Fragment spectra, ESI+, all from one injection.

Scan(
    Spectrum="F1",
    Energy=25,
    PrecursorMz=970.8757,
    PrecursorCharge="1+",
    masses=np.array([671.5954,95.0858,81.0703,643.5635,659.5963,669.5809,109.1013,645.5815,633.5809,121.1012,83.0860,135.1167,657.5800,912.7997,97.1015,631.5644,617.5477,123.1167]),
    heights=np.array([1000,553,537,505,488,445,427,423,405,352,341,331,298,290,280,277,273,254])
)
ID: Composition C62H116NO6+; not identified further. Elutes at 18.1 min.
Fragment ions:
  912.7997 = C58H106NO6+ (C4H10 lost)
  669.5809 = C44H77O4+
  659.5963 = C43H79O4+
  657.5800 = C43H77O4+
  645.5815 = C42H77O4+
  633.5809 = C41H77O4+
  631.5644 = C41H75O4+
  135.1167 = C10H15+
  123.1167 = C9H15+
  121.1012 = C9H13+
  109.1013 = C8H13+
  97.1015 = C7H13+
  95.0858 = C7H11+
  83.0860 = C6H11+
  81.0703 = C6H9+

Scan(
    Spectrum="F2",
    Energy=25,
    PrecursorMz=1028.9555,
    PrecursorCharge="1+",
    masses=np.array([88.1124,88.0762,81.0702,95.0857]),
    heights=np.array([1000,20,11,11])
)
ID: Best ion formula, uncertain: C66H126NO6+. Likely class: Glycerolipids. Elutes at 18.1 min.

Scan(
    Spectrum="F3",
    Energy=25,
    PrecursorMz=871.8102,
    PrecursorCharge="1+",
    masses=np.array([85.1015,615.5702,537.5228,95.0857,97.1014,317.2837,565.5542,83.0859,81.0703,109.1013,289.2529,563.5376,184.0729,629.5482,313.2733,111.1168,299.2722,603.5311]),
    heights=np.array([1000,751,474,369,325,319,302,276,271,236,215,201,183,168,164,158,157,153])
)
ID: Ion C57H107O5+, likely [M+H]+ of C57H106O5; structure open. Elutes at 18.1 min.
Fragment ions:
  615.5702 = C41H75O3+
  565.5542 = C37H73O3+
  537.5228 = C35H69O3+
  317.2837 = C22H37O+
  313.2733 = C19H37O3+
  289.2529 = C20H33O+
  184.0729 = C9H12O4+•
  111.1168 = C8H15+
  109.1013 = C8H13+
  97.1014 = C7H13+
  95.0857 = C7H11+
  85.1015 = C6H13+
  83.0859 = C6H11+
  81.0703 = C6H9+

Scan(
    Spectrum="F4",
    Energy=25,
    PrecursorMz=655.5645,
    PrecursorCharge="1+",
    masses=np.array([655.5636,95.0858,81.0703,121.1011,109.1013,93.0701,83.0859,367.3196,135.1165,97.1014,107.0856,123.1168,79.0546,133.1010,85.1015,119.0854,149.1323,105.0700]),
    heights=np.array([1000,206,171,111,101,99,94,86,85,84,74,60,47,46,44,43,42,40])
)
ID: Ion C43H75O4+, likely [M+H-H2O]+ of C43H76O5; structure open. Elutes at 18.1 min.
Fragment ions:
  655.5636 = C43H75O4+ (precursor)
  149.1323 = C11H17+
  135.1165 = C10H15+
  133.1010 = C10H13+
  123.1168 = C9H15+
  121.1011 = C9H13+
  119.0854 = C9H11+
  109.1013 = C8H13+
  107.0856 = C8H11+
  105.0700 = C8H9+
  97.1014 = C7H13+
  95.0858 = C7H11+
  93.0701 = C7H9+
  85.1015 = C6H13+
  83.0859 = C6H11+
  81.0703 = C6H9+
  79.0546 = C6H7+

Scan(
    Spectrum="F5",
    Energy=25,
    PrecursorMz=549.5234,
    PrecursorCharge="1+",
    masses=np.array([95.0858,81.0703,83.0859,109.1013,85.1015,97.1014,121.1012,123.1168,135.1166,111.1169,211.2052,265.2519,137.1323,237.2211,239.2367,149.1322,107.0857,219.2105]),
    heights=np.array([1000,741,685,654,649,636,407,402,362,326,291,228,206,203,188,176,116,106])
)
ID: Formula candidates: C36H69O3+ (score 0.91, explains 100%). Assuming C36H69O3+: fragment formulas: 265.2519 C18H33O+, 239.2367 C16H31O+, 237.2211 C16H29O+, 219.2105 C16H27+, 211.2052 C14H27O+, 149.1322 C11H17+, 137.1323 C10H17+, 135.1166 C10H15+, 123.1168 C9H15+, 121.1012 C9H13+, 111.1169 C8H15+, 109.1013 C8H13+, 107.0857 C8H11+, 97.1014 C7H13+, 95.0858 C7H11+, 85.1015 C6H13+, 83.0859 C6H11+, 81.0703 C6H9+. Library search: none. The spectrum may be mixed. Elutes at 18.1 min.

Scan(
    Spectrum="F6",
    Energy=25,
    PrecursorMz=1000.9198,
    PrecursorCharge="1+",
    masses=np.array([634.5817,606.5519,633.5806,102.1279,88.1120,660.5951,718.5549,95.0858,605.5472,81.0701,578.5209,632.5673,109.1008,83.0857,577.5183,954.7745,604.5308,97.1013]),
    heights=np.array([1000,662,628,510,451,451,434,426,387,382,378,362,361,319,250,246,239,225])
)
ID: By mass alone: 109.1008 C8H13+, 102.1279 C6H16N+, 97.1013 C7H13+, 95.0858 C7H11+, 88.1120 C5H14N+, 83.0857 C6H11+, 81.0701 C6H9+. No formula scored well. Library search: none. Elutes at 18.1 min.

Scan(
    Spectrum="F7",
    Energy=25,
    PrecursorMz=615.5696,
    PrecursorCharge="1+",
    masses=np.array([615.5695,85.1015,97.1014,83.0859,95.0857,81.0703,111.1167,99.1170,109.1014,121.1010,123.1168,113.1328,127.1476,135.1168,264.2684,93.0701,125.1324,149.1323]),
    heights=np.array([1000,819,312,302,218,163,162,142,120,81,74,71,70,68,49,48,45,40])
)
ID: Best ion formula, uncertain: C41H75O3+. Elutes at 18.1 min.
Fragment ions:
  615.5695 = C41H75O3+ (precursor)
  149.1323 = C11H17+
  135.1168 = C10H15+
  127.1476 = C9H19+
  125.1324 = C9H17+
  123.1168 = C9H15+
  121.1010 = C9H13+
  113.1328 = C8H17+
  111.1167 = C8H15+
  109.1014 = C8H13+
  99.1170 = C7H15+
  97.1014 = C7H13+
  95.0857 = C7H11+
  93.0701 = C7H9+
  85.1015 = C6H13+
  83.0859 = C6H11+
  81.0703 = C6H9+

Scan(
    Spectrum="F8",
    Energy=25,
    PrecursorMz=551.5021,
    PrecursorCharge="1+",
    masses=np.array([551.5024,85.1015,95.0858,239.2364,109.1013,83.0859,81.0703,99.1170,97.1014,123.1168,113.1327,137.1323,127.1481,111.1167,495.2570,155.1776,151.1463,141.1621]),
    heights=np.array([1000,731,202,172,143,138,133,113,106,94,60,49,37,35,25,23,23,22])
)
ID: Composition C35H67O4+; not identified further. The spectrum may be mixed. Elutes at 18.1 min.
Fragment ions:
  551.5024 = C35H67O4+ (precursor)
  239.2364 = C16H31O+
  137.1323 = C10H17+
  127.1481 = C9H19+
  123.1168 = C9H15+
  113.1327 = C8H17+
  111.1167 = C8H15+
  109.1013 = C8H13+
  99.1170 = C7H15+
  97.1014 = C7H13+
  95.0858 = C7H11+
  85.1015 = C6H13+
  83.0859 = C6H11+
  81.0703 = C6H9+

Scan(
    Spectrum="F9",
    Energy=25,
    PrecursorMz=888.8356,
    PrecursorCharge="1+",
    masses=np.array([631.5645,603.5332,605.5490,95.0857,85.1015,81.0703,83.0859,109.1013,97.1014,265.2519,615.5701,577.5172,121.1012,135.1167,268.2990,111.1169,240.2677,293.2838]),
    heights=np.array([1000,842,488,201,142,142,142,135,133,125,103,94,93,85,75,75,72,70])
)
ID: Best ion formula, uncertain: C57H110NO5+. Elutes at 18.1 min.
Fragment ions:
  631.5645 = C41H75O4+
  615.5701 = C41H75O3+
  605.5490 = C39H73O4+
  603.5332 = C39H71O4+
  293.2838 = C20H37O+
  268.2990 = C18H38N+
  265.2519 = C18H33O+
  240.2677 = C16H34N+
  135.1167 = C10H15+
  121.1012 = C9H13+
  111.1169 = C8H15+
  109.1013 = C8H13+
  97.1014 = C7H13+
  95.0857 = C7H11+
  85.1015 = C6H13+
  83.0859 = C6H11+
  81.0703 = C6H9+

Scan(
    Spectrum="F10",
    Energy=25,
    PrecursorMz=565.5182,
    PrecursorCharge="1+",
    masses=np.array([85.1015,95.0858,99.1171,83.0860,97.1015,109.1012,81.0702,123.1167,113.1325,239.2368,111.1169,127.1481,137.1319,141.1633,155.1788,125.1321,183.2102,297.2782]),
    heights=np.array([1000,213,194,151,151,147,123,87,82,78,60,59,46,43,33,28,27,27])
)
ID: Best ion formula, uncertain: C36H69O4+. The spectrum may be mixed. Elutes at 18.1 min.
Fragment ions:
  239.2368 = C16H31O+
  141.1633 = C10H21+
  137.1319 = C10H17+
  127.1481 = C9H19+
  123.1167 = C9H15+
  113.1325 = C8H17+
  111.1169 = C8H15+
  109.1012 = C8H13+
  99.1171 = C7H15+
  97.1015 = C7H13+
  95.0858 = C7H11+
  85.1015 = C6H13+
  83.0860 = C6H11+
  81.0702 = C6H9+

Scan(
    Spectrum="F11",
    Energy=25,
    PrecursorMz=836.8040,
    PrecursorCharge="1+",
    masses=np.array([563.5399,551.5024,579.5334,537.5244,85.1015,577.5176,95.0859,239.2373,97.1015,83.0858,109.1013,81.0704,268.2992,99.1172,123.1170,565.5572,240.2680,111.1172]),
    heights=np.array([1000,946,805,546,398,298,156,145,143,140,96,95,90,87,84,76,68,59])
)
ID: Best ion formula, uncertain: C53H106NO5+. Elutes at 18.1 min.
Fragment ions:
  579.5334 = C37H71O4+
  565.5572 = C37H73O3+
  563.5399 = C37H71O3+
  551.5024 = C35H67O4+
  537.5244 = C35H69O3+
  268.2992 = C18H38N+
  240.2680 = C16H34N+
  239.2373 = C16H31O+
  123.1170 = C9H15+
  111.1172 = C8H15+
  109.1013 = C8H13+
  99.1172 = C7H15+
  97.1015 = C7H13+
  95.0859 = C7H11+
  85.1015 = C6H13+
  83.0858 = C6H11+
  81.0704 = C6H9+

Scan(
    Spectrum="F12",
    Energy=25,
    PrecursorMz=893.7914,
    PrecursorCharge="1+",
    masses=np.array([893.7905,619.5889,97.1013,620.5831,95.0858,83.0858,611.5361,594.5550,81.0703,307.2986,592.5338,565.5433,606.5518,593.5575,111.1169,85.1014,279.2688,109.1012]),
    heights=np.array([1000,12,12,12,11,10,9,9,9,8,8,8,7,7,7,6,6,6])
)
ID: Best ion formula, uncertain: C57H106NaO5+. This ion alone may not settle the call. Elutes at 18.2 min.
Fragment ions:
  893.7905 = C57H106NaO5+ (precursor)
  611.5361 = C39H72NaO3+
  279.2688 = C19H35O+
  111.1169 = C8H15+
  109.1012 = C8H13+
  97.1013 = C7H13+
  95.0858 = C7H11+
  85.1014 = C6H13+
  83.0858 = C6H11+
  81.0703 = C6H9+

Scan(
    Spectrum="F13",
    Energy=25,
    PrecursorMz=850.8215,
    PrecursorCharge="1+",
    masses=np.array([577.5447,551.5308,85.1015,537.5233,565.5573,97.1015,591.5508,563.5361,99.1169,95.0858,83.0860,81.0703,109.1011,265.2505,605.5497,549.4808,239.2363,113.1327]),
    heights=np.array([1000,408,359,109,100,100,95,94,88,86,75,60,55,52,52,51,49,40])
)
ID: Best ion formula, uncertain: C54H108NO5+. A better scan would help confirm this. Elutes at 18.2 min.
Fragment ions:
  565.5573 = C37H73O3+
  537.5233 = C35H69O3+
  239.2363 = C16H31O+
  113.1327 = C8H17+
  109.1011 = C8H13+
  99.1169 = C7H15+
  97.1015 = C7H13+
  95.0858 = C7H11+
  85.1015 = C6H13+
  83.0860 = C6H11+
  81.0703 = C6H9+

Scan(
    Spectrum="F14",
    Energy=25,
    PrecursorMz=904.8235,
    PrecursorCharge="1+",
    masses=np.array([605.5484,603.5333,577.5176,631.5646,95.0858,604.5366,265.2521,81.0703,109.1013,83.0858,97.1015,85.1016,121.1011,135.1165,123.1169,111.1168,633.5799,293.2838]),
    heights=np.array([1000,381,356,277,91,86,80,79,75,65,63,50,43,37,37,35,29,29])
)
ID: Best ion formula, uncertain: C57H108NO6+. The selected precursor is its M+2 isotope peak. Elutes at 18.2 min.

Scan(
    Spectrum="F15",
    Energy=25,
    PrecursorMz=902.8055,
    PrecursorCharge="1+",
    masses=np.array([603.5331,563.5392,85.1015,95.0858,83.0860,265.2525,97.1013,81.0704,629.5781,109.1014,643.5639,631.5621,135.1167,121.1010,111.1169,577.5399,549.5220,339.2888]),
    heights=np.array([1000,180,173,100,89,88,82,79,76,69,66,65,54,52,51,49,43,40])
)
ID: By mass alone: 135.1167 C10H15+, 121.1010 C9H13+, 111.1169 C8H15+, 109.1014 C8H13+, 97.1013 C7H13+, 95.0858 C7H11+, 85.1015 C6H13+, 83.0860 C6H11+, 81.0704 C6H9+. No formula scored well. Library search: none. The spectrum may be mixed. Elutes at 18.2 min.

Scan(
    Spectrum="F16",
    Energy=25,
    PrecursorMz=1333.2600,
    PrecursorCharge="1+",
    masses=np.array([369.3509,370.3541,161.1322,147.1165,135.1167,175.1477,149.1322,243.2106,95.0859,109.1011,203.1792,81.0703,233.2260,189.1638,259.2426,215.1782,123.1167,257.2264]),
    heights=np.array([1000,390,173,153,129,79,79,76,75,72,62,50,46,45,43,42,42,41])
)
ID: By mass alone: 161.1322 C12H17+, 149.1322 C11H17+, 147.1165 C11H15+, 135.1167 C10H15+, 109.1011 C8H13+, 95.0859 C7H11+, 81.0703 C6H9+. No formula scored well. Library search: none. Elutes at 18.2 min.

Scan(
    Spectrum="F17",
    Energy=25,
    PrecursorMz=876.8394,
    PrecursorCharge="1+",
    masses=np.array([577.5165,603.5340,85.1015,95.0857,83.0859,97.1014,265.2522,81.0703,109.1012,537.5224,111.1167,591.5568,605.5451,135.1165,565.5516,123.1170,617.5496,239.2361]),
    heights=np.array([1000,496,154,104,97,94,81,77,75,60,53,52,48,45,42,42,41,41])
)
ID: By mass alone: 111.1167 C8H15+, 109.1012 C8H13+, 97.1014 C7H13+, 95.0857 C7H11+, 85.1015 C6H13+, 83.0859 C6H11+, 81.0703 C6H9+. No formula scored well. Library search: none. Elutes at 18.2 min.

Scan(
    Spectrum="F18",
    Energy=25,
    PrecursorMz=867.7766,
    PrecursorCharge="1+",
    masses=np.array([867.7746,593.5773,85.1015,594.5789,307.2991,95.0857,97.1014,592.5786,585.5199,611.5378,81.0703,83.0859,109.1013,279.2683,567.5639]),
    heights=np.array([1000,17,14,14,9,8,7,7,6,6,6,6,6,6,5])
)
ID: Best ion formula, uncertain: C55H104NaO5+. A better scan would help confirm this. Elutes at 18.2 min.
Fragment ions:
  867.7746 = C55H104NaO5+ (precursor)
  611.5378 = C39H72NaO3+
  307.2991 = C21H39O+
  279.2683 = C19H35O+
  109.1013 = C8H13+
  97.1014 = C7H13+
  95.0857 = C7H11+
  85.1015 = C6H13+
  83.0859 = C6H11+
  81.0703 = C6H9+

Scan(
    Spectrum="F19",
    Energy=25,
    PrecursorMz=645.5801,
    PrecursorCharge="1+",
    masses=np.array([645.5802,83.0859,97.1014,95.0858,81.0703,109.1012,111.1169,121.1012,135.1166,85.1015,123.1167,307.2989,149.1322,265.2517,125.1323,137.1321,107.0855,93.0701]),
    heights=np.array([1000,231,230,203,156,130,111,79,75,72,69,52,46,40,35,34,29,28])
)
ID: Best ion formula, uncertain: C42H77O4+. Elutes at 18.2 min.
Fragment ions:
  645.5802 = C42H77O4+ (precursor)
  307.2989 = C21H39O+
  149.1322 = C11H17+
  137.1321 = C10H17+
  135.1166 = C10H15+
  125.1323 = C9H17+
  123.1167 = C9H15+
  121.1012 = C9H13+
  111.1169 = C8H15+
  109.1012 = C8H13+
  107.0855 = C8H11+
  97.1014 = C7H13+
  95.0858 = C7H11+
  93.0701 = C7H9+
  85.1015 = C6H13+
  83.0859 = C6H11+
  81.0703 = C6H9+

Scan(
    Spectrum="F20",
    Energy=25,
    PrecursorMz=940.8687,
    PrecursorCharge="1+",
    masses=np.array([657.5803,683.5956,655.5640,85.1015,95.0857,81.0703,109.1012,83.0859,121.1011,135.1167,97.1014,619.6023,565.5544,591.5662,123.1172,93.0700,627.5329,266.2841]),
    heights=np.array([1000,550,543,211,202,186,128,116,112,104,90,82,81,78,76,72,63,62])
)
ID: Ion C61H114NO5+, likely [M+NH4]+ of C61H110O5; structure open. A better scan would help confirm this. Elutes at 18.2 min.
Fragment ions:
  683.5956 = C45H79O4+
  657.5803 = C43H77O4+
  619.6023 = C41H79O3+
  565.5544 = C37H73O3+
  266.2841 = C18H36N+
  135.1167 = C10H15+
  123.1172 = C9H15+
  121.1011 = C9H13+
  109.1012 = C8H13+
  97.1014 = C7H13+
  95.0857 = C7H11+
  93.0700 = C7H9+
  85.1015 = C6H13+
  83.0859 = C6H11+
  81.0703 = C6H9+

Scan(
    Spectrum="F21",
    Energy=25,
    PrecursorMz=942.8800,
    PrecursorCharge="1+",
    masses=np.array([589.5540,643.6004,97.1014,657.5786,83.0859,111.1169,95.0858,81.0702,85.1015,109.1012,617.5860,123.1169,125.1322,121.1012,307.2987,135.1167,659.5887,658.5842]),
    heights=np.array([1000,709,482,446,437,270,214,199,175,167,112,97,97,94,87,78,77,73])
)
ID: Ion C61H116NO5+, likely [M+NH4]+ of C61H112O5; structure open. Elutes at 18.2 min.
Fragment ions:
  617.5860 = C41H77O3+
  589.5540 = C39H73O3+
  135.1167 = C10H15+
  125.1322 = C9H17+
  123.1169 = C9H15+
  121.1012 = C9H13+
  111.1169 = C8H15+
  109.1012 = C8H13+
  97.1014 = C7H13+
  95.0858 = C7H11+
  85.1015 = C6H13+
  83.0859 = C6H11+
  81.0702 = C6H9+

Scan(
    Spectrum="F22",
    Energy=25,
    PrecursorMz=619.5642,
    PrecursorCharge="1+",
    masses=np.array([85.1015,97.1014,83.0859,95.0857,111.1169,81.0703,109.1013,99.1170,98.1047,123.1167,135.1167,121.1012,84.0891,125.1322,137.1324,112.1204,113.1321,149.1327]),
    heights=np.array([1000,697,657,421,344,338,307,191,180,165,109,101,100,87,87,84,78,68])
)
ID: Ion C40H75O4+, likely [M+H-H2O]+ of C40H76O5; structure open. The spectrum may be mixed. Elutes at 18.2 min.
Fragment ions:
  149.1327 = C11H17+
  137.1324 = C10H17+
  135.1167 = C10H15+
  125.1322 = C9H17+
  123.1167 = C9H15+
  121.1012 = C9H13+
  113.1321 = C8H17+
  111.1169 = C8H15+
  109.1013 = C8H13+
  99.1170 = C7H15+
  97.1014 = C7H13+
  95.0857 = C7H11+
  85.1015 = C6H13+
  83.0859 = C6H11+
  81.0703 = C6H9+

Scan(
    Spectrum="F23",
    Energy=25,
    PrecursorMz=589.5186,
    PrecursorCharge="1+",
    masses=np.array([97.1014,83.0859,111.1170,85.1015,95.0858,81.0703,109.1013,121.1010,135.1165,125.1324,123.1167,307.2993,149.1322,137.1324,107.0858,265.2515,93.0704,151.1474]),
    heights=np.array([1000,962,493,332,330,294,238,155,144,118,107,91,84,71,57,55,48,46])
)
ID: Best ion formula, uncertain: C38H69O4+. The spectrum may be mixed. Elutes at 18.2 min.
Fragment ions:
  307.2993 = C21H39O+
  151.1474 = C11H19+
  149.1322 = C11H17+
  137.1324 = C10H17+
  135.1165 = C10H15+
  125.1324 = C9H17+
  123.1167 = C9H15+
  121.1010 = C9H13+
  111.1170 = C8H15+
  109.1013 = C8H13+
  107.0858 = C8H11+
  97.1014 = C7H13+
  95.0858 = C7H11+
  93.0704 = C7H9+
  85.1015 = C6H13+
  83.0859 = C6H11+
  81.0703 = C6H9+

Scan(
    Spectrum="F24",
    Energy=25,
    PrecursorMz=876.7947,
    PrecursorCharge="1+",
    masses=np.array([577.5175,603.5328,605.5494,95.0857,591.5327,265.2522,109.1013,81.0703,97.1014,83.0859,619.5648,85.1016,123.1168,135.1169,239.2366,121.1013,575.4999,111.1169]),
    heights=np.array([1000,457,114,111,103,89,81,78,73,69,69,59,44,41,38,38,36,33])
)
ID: By mass alone: 109.1013 C8H13+, 97.1014 C7H13+, 95.0857 C7H11+, 85.1016 C6H13+, 83.0859 C6H11+, 81.0703 C6H9+. No formula scored well. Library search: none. Elutes at 18.2 min.

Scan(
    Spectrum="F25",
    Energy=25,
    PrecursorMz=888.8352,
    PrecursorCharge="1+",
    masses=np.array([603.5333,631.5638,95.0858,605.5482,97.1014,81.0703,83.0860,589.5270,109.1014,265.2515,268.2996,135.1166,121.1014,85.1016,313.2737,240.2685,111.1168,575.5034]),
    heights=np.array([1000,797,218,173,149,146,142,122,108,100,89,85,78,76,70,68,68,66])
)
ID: Best ion formula, uncertain: C57H110NO5+. Elutes at 18.2 min.
Fragment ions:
  603.5333 = C39H71O4+
  575.5034 = C37H67O4+
  313.2737 = C19H37O3+
  268.2996 = C18H38N+
  240.2685 = C16H34N+
  135.1166 = C10H15+
  121.1014 = C9H13+
  111.1168 = C8H15+
  109.1014 = C8H13+
  97.1014 = C7H13+
  95.0858 = C7H11+
  85.1016 = C6H13+
  83.0860 = C6H11+
  81.0703 = C6H9+

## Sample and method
Source: Homo sapiens
MS platform: ABI Sciex 6600 TripleTOF
Study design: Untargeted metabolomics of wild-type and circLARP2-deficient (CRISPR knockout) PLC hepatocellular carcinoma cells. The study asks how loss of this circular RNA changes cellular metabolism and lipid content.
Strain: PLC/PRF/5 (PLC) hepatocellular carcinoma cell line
Material: Cultured cells
Genotype: circLARP2 knockout
Run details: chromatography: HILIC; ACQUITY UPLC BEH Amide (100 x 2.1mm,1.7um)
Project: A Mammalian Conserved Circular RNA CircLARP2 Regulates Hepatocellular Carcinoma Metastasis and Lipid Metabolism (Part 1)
